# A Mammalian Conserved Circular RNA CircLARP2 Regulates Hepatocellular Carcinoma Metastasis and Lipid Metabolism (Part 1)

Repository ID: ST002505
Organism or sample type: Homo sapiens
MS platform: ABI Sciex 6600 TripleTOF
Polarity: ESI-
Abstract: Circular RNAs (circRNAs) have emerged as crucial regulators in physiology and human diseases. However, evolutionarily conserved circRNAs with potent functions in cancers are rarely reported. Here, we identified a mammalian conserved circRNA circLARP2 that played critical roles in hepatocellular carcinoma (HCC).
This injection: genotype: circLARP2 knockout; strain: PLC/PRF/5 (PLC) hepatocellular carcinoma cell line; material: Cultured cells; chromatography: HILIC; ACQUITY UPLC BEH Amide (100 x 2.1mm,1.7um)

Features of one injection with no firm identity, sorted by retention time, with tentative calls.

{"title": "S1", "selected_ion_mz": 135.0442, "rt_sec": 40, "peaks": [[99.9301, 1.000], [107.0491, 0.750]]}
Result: Composition C8H7O2-; not identified further. A better scan would help confirm this.

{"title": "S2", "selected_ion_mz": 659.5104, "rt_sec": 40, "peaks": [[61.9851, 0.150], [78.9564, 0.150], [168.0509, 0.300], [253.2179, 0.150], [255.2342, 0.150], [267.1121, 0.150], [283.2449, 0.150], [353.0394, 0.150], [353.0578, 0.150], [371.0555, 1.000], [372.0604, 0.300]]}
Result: Best ion formula, uncertain: C36H72N2O6P-. A better scan would help confirm this.

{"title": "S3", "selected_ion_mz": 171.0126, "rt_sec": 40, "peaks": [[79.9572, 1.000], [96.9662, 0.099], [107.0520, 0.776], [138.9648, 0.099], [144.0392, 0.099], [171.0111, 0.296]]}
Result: [M-H]- of C7H8O3S, probably p-Toluenesulfonic acid, Cc1ccc(S(=O)(=O)O)cc1. Class: Benzene and substituted derivatives. A better scan would help confirm this.
Possible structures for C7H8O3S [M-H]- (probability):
  p-Toluenesulfonic acid, Cc1ccc(S(=O)(=O)O)cc1, p=78%
  2-Methylbenzenesulfonic acid, Cc1ccccc1S(=O)(=O)O, p=4%
  not listed, p=18%

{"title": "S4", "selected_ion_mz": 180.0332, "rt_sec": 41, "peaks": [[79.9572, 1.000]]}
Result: C5H10NO4S-; most likely C5H11NO4S as [M-H]-. No structure assigned. A better scan would help confirm this.
Possible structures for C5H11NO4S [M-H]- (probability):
  Acamprosate, CC(=O)NCCCS(=O)(=O)O, p=13%
  CC(C)C(N)C(=O)S(=O)(=O)O (in silico), p=12%
  diethylamino(oxo)methanesulfonic acid, CCN(CC)C(=O)S(=O)(=O)O, p=6%
  not listed, p=69%

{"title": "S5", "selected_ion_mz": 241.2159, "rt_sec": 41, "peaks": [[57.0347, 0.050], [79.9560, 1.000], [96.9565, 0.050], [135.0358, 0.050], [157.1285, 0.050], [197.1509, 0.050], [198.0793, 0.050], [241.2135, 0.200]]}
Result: Best ion formula, uncertain: C15H29O2-. A better scan would help confirm this. Much of the strong signal is not assigned to this ion.

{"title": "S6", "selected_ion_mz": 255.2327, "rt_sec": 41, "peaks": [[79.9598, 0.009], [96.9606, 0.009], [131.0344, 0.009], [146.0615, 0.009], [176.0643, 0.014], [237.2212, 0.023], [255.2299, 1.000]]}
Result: Composition C16H31O2-; not identified further. May be an in-source fragment.

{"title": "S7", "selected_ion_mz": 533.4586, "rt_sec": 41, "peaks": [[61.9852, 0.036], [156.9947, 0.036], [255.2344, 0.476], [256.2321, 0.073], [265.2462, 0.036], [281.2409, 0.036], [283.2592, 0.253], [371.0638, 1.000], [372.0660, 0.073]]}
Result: Best ion formula, uncertain: C34H61O4-. A better scan would help confirm this. Much of the strong signal is not assigned to this ion.

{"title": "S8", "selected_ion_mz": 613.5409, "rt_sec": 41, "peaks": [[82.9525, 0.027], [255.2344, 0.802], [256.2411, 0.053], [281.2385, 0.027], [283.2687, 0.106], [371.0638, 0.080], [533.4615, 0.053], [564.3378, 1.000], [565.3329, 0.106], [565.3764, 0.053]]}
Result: Best ion formula, uncertain: C37H73O6-. Much of the strong signal is not assigned to this ion.

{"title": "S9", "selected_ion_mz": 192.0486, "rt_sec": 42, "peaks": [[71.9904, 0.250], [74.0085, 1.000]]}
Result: Composition C10H10NOS-; not identified further. A better scan would help confirm this.

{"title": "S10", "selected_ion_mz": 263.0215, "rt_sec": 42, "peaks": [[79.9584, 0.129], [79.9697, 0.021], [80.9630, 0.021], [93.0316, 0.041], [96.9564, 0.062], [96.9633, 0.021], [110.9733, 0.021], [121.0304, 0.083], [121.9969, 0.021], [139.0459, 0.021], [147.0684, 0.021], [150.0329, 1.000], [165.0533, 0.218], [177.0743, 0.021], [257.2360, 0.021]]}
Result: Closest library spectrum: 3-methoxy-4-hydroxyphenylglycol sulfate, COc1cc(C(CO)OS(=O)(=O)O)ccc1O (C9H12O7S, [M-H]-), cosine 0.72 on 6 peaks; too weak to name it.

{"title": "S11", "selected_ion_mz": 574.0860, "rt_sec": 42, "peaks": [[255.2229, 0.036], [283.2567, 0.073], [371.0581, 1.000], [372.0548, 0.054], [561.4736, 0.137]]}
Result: Tentative formulas, best first: C22H24NO15S- (score 0.47, explains 59%).

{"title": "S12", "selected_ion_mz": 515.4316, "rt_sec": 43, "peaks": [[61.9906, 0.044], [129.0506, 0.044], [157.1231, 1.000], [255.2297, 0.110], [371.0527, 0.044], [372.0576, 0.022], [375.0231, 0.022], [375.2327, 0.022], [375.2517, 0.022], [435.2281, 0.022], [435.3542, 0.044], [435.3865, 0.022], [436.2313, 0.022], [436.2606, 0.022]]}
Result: Best ion formula, uncertain: C30H59O6-. A better scan would help confirm this.
Fragment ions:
  255.2297 C16H31O2-
  157.1231 C9H17O2-

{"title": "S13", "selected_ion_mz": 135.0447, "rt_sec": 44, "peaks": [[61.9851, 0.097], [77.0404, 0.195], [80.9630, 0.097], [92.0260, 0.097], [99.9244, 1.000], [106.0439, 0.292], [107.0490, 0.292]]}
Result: C8H7O2-; most likely C8H8O2 as [M-H]-. No structure assigned. Much of the strong signal is not assigned to this ion.

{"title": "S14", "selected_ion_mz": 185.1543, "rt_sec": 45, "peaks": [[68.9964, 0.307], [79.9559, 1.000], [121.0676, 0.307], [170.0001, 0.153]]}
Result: Best ion formula, uncertain: C11H21O2-. Much of the strong signal is not assigned to this ion.

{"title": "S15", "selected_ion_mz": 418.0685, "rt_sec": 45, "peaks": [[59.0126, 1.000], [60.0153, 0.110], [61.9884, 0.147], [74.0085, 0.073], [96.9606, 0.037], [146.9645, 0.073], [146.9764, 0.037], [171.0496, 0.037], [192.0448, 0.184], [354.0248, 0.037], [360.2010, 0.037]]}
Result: Fragments with one fitting formula: 59.0126 C2H3O2-.

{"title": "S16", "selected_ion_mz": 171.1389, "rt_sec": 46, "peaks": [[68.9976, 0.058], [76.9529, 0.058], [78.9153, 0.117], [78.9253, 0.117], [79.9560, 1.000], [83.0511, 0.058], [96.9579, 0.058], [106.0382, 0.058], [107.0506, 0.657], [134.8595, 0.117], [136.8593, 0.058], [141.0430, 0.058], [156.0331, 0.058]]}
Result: Best ion formula, uncertain: C10H19O2-. A better scan would help confirm this. Much of the strong signal is not assigned to this ion.

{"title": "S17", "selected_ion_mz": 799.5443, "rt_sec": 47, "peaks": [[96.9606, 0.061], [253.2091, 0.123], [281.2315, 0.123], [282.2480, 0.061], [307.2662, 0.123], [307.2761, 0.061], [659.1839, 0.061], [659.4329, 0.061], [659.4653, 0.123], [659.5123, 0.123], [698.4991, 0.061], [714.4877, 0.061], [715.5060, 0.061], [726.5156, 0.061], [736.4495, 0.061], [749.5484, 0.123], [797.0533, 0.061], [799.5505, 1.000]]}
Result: Best ion formula, uncertain: C44H80O10P-. A better scan would help confirm this.
Fragment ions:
  799.5505 precursor
  659.4329 C35H64O9P- (loss of C9H16O)

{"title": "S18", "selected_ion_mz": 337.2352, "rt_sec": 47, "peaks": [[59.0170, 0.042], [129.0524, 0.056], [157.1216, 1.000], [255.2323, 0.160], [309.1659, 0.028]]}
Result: Tentative formulas, best first: C20H33O4- (score 0.33, explains 66%).

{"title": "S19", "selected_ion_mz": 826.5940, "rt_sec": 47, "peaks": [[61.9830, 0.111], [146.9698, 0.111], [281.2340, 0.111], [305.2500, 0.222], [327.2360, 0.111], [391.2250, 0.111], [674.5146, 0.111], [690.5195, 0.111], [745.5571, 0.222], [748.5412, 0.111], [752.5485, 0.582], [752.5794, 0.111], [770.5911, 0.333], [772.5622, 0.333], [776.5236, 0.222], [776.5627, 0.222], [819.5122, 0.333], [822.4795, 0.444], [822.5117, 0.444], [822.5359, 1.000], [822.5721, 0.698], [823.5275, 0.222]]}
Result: Best ion formula, uncertain: C46H85NO9P-. Much of the strong signal is not assigned to this ion.

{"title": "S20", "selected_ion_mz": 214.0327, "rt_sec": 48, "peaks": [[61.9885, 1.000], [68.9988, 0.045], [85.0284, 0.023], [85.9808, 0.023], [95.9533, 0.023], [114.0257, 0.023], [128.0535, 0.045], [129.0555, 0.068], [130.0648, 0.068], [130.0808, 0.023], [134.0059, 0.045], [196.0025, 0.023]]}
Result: Tentative formulas, best first: C6H7F3NO4- (score 0.20, explains 56%).

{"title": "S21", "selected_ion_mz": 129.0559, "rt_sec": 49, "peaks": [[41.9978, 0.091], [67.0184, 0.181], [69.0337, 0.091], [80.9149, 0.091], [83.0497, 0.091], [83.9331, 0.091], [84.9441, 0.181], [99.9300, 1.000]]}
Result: Best ion formula, uncertain: C6H9O3-. Much of the strong signal is not assigned to this ion.

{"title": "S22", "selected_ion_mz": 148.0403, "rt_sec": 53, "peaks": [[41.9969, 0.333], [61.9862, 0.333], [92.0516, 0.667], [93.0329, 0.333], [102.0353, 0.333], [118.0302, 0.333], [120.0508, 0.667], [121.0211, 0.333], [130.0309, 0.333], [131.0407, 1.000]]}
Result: Composition C8H6NO2-; not identified further.
